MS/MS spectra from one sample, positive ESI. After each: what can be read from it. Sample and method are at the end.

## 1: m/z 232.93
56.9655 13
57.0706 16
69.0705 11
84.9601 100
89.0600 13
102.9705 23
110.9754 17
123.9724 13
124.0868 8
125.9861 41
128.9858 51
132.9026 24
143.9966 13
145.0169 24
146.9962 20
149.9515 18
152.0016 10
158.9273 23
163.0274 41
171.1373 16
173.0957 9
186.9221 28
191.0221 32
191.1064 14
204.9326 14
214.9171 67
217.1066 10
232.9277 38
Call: Formula: undetermined. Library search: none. tR 69.5 min.

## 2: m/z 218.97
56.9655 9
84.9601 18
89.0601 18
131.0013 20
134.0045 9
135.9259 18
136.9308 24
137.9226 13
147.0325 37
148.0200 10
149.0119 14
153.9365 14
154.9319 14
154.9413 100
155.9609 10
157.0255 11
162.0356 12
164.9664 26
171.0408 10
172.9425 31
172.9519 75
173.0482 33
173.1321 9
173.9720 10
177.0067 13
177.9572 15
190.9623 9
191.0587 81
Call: Formula: undetermined. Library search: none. tR 69.5 min.

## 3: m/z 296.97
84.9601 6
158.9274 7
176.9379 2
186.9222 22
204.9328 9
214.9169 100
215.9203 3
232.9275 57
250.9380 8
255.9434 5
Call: Likely inorganic or metal-containing ion. Confidence 0.80. tR 69.6 min.

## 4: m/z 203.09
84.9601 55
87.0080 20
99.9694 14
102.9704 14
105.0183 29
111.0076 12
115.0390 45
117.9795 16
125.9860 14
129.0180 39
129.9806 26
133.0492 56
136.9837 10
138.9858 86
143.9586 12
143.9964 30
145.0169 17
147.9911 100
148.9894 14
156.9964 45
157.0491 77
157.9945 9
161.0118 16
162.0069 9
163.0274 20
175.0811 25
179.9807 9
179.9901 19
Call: Small ions: 157.0491 C7H9O4+, 133.0492 C5H9O4+, 129.0180 C5H5O4+, 115.0390 C5H7O3+, 105.0183 C3H5O4+, 87.0080 C3H3O3+. Formula: undetermined. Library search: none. tR 69.6 min.

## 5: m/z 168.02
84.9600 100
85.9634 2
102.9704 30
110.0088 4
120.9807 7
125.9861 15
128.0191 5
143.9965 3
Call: Likely inorganic or metal-containing ion. Confidence 0.80. tR 69.6 min.

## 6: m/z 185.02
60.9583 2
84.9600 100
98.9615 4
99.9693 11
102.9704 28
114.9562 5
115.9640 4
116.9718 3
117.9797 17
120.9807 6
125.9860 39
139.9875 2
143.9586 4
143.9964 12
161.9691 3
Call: Likely inorganic or metal-containing ion. Confidence 0.80. tR 69.6 min.

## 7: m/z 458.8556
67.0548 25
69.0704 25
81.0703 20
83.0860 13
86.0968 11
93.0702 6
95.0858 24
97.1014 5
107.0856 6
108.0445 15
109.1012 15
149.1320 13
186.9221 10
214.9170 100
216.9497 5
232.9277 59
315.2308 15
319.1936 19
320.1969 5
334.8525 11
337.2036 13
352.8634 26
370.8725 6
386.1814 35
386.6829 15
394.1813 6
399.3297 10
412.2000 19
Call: Small ions: 149.1320 C11H17+, 109.1012 C8H13+, 108.0445 C6H6NO+, 107.0856 C8H11+, 97.1014 C7H13+, 95.0858 C7H11+, 93.0702 C7H9+, 86.0968 C5H12N+. Formula: undetermined. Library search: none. tR 69.6 min.

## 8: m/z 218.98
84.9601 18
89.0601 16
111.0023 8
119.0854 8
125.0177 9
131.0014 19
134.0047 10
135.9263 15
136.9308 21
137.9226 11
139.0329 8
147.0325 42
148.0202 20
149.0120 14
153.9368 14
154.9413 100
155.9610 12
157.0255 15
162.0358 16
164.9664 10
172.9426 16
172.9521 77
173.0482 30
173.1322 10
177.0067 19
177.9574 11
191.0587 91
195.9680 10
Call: Formula: undetermined. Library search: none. tR 69.6 min.

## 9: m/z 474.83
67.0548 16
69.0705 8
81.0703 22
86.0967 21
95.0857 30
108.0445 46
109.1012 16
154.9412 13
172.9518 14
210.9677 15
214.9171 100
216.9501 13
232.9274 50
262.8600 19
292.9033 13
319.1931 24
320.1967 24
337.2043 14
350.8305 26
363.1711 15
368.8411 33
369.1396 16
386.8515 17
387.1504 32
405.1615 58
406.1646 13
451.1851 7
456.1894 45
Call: Small ions: 109.1012 C8H13+, 108.0445 C6H6NO+, 95.0857 C7H11+, 86.0967 C5H12N+. Formula: undetermined. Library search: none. tR 69.7 min.

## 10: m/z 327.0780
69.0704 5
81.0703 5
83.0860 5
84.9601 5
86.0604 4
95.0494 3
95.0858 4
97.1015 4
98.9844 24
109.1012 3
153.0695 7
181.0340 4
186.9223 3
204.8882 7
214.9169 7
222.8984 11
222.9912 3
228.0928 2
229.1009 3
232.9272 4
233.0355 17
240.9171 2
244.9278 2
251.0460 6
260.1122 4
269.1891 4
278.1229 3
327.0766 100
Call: Small ions: 109.1012 C8H13+, 97.1015 C7H13+, 95.0858 C7H11+, 95.0494 C6H7O+. Formula: undetermined. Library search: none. tR 69.7 min.

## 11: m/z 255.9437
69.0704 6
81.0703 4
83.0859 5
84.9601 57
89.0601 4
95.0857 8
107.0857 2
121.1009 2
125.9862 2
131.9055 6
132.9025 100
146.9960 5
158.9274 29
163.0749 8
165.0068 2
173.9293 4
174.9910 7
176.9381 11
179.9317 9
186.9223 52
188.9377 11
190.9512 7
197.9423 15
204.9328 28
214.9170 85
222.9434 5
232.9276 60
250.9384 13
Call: Likely inorganic or metal-containing ion. Confidence 0.80. tR 69.7 min.

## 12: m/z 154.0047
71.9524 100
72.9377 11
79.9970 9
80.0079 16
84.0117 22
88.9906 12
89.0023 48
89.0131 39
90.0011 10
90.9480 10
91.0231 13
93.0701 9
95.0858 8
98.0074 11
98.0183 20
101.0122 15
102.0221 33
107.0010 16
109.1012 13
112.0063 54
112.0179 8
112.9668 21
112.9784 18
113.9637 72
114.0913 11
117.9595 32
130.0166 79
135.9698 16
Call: Formula: undetermined. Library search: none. tR 69.8 min.

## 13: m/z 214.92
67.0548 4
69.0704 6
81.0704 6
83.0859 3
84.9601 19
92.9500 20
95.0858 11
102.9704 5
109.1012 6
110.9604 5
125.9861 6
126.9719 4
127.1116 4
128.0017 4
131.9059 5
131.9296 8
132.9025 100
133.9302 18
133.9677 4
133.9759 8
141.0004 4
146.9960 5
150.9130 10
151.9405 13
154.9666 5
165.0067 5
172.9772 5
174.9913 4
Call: Formula: undetermined. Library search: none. tR 69.8 min.

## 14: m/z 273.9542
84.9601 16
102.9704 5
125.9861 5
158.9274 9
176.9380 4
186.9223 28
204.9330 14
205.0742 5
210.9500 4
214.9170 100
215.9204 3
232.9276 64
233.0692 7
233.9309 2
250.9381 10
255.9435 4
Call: Likely inorganic or metal-containing ion. Confidence 0.80. tR 69.8 min.

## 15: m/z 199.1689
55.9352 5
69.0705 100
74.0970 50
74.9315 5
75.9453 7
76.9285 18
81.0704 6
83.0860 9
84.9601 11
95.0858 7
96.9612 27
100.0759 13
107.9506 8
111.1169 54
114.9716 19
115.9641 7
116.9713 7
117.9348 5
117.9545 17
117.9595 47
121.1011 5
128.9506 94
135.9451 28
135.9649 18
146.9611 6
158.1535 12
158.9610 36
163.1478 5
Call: Small ions: 158.1535 C9H20NO+, 111.1169 C8H15+, 95.0858 C7H11+. Formula: undetermined. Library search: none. tR 69.8 min.

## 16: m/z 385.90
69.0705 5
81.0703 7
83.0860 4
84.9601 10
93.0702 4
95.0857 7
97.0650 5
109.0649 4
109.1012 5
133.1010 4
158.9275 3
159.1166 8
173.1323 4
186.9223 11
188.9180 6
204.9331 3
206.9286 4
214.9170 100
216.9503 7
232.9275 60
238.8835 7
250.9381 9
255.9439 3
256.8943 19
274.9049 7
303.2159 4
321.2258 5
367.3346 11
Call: Small ions: 159.1166 C12H15+, 109.1012 C8H13+, 95.0857 C7H11+. Formula: undetermined. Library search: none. tR 69.8 min.

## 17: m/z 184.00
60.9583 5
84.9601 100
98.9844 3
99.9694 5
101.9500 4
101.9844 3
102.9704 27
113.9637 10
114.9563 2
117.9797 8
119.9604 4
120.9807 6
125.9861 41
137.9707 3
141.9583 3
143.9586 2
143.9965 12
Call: Likely inorganic or metal-containing ion. Confidence 0.80. tR 69.9 min.

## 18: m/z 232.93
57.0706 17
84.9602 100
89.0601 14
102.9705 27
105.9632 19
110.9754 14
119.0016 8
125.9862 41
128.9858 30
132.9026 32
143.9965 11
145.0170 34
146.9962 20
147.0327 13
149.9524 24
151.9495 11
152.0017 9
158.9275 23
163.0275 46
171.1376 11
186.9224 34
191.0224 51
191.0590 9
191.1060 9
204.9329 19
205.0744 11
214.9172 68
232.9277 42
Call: Formula: undetermined. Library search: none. tR 69.9 min.

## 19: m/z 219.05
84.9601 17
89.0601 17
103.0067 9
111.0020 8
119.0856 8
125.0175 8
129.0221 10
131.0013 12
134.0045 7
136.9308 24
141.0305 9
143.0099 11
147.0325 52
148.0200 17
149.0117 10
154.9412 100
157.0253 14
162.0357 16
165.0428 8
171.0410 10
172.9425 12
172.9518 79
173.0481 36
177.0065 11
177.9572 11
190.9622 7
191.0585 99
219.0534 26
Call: Small ions: 89.0601 C4H9O2+. Formula: undetermined. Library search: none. tR 69.9 min.

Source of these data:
Species: Aspergillus wentii
Mass spectrometer: Q Exactive
Project: FAC-MS A terreus
MassIVE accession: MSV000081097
